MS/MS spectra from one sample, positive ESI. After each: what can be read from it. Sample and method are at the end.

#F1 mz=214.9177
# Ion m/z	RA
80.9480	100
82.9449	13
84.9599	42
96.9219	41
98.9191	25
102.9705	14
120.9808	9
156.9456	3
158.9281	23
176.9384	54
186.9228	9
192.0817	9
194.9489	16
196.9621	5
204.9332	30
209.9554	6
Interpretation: Reads as inorganic or metal-containing ion. Estimated probability 0.80. Elutes at 36 s.

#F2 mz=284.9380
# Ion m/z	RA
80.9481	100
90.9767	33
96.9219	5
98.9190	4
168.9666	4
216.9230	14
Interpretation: Reads as inorganic or metal-containing ion. Estimated probability 0.80. Elutes at 36 s.

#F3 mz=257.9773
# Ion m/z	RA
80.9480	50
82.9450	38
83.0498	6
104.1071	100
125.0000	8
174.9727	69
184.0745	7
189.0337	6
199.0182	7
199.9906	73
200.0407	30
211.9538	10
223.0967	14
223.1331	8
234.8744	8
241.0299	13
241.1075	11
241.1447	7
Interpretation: Reads as inorganic or metal-containing ion. A better scan would help confirm this. Estimated probability 0.78. Elutes at 37 s.

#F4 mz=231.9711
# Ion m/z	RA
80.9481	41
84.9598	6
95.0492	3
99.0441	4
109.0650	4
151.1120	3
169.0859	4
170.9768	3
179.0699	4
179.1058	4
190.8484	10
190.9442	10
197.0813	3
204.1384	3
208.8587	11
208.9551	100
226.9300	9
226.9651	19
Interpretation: Reads as inorganic or metal-containing ion. Estimated probability 0.80. Elutes at 37 s.

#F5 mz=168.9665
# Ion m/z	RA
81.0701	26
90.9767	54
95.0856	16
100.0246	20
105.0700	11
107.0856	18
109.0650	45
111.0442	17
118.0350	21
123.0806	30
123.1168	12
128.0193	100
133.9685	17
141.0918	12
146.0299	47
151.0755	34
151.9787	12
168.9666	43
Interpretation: No confident formula. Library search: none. Elutes at 38 s.

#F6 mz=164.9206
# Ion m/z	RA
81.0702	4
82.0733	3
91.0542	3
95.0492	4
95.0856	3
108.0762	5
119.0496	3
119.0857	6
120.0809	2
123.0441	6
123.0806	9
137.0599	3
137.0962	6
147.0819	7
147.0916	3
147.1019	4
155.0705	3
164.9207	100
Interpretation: No confident formula. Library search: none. Elutes at 38 s.

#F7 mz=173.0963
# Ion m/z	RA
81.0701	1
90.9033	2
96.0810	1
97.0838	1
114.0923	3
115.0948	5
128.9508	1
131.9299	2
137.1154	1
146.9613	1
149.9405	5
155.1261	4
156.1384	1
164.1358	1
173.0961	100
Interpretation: The ion is C12H13O+. This ion alone may not settle the call. Elutes at 40 s.

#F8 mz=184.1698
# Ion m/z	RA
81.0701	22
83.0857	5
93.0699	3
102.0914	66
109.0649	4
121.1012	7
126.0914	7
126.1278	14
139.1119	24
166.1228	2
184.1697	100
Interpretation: Ion C11H22NO+, likely [M+H]+ of C11H21NO; structure open. Estimated probability 0.83. Elutes at 43 s.
Peak formulas, by exact mass: 184.1697 precursor | 139.1119 C9H15O+ loss of C2H7N | 126.1278 C8H16N+ loss of C3H6O | 126.0914 C7H12NO+ loss of C4H10 | 102.0914 C5H12NO+ loss of C6H10 | 93.0699 C7H9+ loss of C4H13NO | 83.0857 C6H11+ | 81.0701 C6H9+

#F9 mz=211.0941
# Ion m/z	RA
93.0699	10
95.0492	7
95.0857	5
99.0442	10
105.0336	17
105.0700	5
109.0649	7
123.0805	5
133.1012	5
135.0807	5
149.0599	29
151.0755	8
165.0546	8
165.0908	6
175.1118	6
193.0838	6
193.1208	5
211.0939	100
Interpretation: Ion C9H16NaO4+, likely [M+Na]+ of C9H16O4; structure open. This ion alone may not settle the call. Estimated probability 0.72. Elutes at 43 s.
Peak formulas, by exact mass: 211.0939 precursor | 193.0838 C9H14NaO3+ loss of H2O | 151.0755 C9H11O2+ loss of H5NaO2 | 109.0649 C7H9O+ | 105.0700 C8H9+ | 105.0336 C7H5O+ | 99.0442 C5H7O2+ | 95.0857 C7H11+ | 95.0492 C6H7O+ | 93.0699 C7H9+

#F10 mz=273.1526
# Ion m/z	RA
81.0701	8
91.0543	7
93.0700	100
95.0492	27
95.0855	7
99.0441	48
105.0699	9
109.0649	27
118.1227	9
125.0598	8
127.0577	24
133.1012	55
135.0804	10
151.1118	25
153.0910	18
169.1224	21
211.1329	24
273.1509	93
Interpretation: Best ion formula, uncertain: C14H25O3S+. Estimated probability 0.76. Elutes at 43 s.
Peak formulas, by exact mass: 273.1509 precursor | 211.1329 C12H19O3+ loss of C2H6S | 169.1224 C10H17O2+ | 151.1118 C10H15O+ | 127.0577 C7H11S+ | 109.0649 C7H9O+ | 105.0699 C8H9+ | 99.0441 C5H7O2+ | 95.0855 C7H11+ | 95.0492 C6H7O+ | 93.0700 C7H9+ | 91.0543 C7H7+ | 81.0701 C6H9+

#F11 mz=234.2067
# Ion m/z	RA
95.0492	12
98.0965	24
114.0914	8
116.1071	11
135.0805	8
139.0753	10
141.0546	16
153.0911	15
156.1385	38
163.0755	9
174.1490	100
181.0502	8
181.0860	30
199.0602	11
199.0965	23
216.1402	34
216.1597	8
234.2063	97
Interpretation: Ion C12H28NO3+, likely [M+H]+ of C12H27NO3; structure open. A better scan would help confirm this. Estimated probability 0.91. Elutes at 44 s.
Peak formulas, by exact mass: 234.2063 precursor | 174.1490 C9H20NO2+ loss of C3H8O | 156.1385 C9H18NO+ loss of C3H10O2 | 116.1071 C6H14NO+ | 114.0914 C6H12NO+ | 98.0965 C6H12N+ | 95.0492 C6H7O+

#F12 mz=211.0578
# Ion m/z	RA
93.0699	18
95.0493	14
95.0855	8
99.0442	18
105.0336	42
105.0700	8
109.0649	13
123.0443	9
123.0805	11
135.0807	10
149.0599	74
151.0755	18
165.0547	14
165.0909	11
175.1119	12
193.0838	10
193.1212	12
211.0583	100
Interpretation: The ion is C8H12NaO5+. This ion alone may not settle the call. Elutes at 44 s.

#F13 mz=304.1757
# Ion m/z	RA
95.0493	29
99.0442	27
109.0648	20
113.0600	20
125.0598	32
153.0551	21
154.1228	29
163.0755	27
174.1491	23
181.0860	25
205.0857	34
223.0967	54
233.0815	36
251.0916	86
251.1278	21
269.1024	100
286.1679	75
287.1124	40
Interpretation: Best ion formula, uncertain: C14H26NO6+. Estimated probability 0.67. Elutes at 47 s.
Peak formulas, by exact mass: 251.1278 C14H19O4+ loss of 2 H2O + NH3 | 223.0967 C12H15O4+ loss of C2H11NO2 | 205.0857 C12H13O3+ loss of C2H13NO3 | 174.1491 C9H20NO2+ | 163.0755 C10H11O2+ | 154.1228 C9H16NO+ | 153.0551 C8H9O3+ | 113.0600 C6H9O2+ | 109.0648 C7H9O+ | 99.0442 C5H7O2+ | 95.0493 C6H7O+

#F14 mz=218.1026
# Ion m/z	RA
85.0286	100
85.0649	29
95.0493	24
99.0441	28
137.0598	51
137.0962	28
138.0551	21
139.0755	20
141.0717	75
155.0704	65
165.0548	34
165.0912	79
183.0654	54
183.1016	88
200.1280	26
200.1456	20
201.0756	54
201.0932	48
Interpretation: Best ion formula, uncertain: C9H16NO5+. Estimated probability 0.69. Elutes at 47 s.
Peak formulas, by exact mass: 201.0756 C9H13O5+ loss of NH3 | 183.0654 C9H11O4+ loss of H2O + NH3 | 165.0548 C9H9O3+ loss of 2 H2O + NH3 | 155.0704 C8H11O3+ loss of CH5NO2 | 137.0598 C8H9O2+ loss of CH7NO3 | 99.0441 C5H7O2+ | 95.0493 C6H7O+ | 85.0649 C5H9O+ | 85.0286 C4H5O2+

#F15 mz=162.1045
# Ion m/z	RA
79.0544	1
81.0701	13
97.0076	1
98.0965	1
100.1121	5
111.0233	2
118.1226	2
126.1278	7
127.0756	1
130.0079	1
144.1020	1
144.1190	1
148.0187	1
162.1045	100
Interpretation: Ion C8H17ClN+, likely [M+H]+ of C8H16ClN; structure open. A better scan would help confirm this. Estimated probability 0.81. Elutes at 48 s.
Peak formulas, by exact mass: 162.1045 precursor | 126.1278 C8H16N+ loss of HCl | 100.1121 C6H14N+ loss of C2H3Cl | 98.0965 C6H12N+ loss of C2H5Cl | 81.0701 C6H9+ loss of C2H8ClN

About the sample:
Source given for the study: environmental samples
MS platform: Q Exactive
Study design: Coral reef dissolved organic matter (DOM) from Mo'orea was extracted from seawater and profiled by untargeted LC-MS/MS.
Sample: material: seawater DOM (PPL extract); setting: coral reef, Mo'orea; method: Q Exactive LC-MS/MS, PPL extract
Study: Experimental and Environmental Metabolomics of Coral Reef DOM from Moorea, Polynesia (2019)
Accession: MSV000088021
